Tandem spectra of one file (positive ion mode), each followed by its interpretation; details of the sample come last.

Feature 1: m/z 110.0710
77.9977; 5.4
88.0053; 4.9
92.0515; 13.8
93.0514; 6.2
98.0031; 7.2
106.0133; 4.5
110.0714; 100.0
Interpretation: Ion formula C5H8N3+; adduct and structure open. This scan alone may not settle the call. RT = 9.9 min

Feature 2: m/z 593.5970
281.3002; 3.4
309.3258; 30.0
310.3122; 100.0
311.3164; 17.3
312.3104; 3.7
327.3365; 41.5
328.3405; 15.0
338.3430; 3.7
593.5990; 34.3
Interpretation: Ion formula C38H77N2O2+; adduct and structure open. This scan alone may not settle the call. RT = 9.8 min

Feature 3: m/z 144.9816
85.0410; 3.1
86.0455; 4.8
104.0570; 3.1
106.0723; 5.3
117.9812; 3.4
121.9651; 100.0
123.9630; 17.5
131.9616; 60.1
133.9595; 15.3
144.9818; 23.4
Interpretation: Likely inorganic or metal-containing ion. Estimated probability 0.80. RT = 9.8 min

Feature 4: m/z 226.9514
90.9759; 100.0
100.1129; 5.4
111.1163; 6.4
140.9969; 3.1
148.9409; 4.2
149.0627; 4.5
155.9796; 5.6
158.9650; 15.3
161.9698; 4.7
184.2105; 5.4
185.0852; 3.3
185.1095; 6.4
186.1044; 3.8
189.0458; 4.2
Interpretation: Probably not a sample metabolite as such: salt cluster ion, C3HO4F3Na3+. Estimated probability 0.97. RT = 9.9 min

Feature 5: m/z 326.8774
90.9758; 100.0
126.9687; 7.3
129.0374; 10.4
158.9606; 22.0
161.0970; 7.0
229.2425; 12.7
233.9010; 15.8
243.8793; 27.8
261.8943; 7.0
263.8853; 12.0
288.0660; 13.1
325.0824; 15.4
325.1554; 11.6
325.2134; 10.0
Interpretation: Probably not a sample metabolite as such: salt cluster ion, C2H4O4Cl2F3Na3K+. This scan alone may not settle the call. Estimated probability 0.95. RT = 9.8 min

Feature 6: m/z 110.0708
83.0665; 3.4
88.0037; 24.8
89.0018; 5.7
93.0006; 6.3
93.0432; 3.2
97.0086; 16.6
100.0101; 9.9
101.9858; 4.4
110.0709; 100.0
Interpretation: Ion formula C5H8N3+; adduct and structure open. This scan alone may not settle the call. RT = 9.9 min

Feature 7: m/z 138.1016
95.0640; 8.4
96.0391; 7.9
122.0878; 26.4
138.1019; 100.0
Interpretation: Best ion formula, uncertain: C7H12N3+. This scan alone may not settle the call. RT = 9.9 min

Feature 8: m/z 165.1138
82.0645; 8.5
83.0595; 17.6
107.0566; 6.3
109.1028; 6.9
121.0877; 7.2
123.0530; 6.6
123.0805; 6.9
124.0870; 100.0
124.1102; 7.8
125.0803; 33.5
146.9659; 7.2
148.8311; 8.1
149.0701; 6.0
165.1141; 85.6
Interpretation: Best ion formula, uncertain: C8H13N4+. Estimated probability 0.70. RT = 9.9 min.
Peak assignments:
165.1141 = C8H13N4+ (precursor)
124.0870 = C6H10N3+ (C2H3N lost)
83.0595 = C4H7N2+ (C4H6N2 lost)
82.0645 = C5H8N+ (C3H5N3 lost)

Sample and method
Organism listed for the study: Homo sapiens
Acquired on: maXis
Sample metadata: method: C18 reverse phase, positive ESI, maXis Impact HD; extract: SPE, 100% methanol elution; strain: Staphylococcus aureus MRSA177; setting: aerobic; medium: reinforced clostridial medium; material: culture supernatant
Study: HMP cultures full set
Keywords: bacteria, cultures, gut
MassIVE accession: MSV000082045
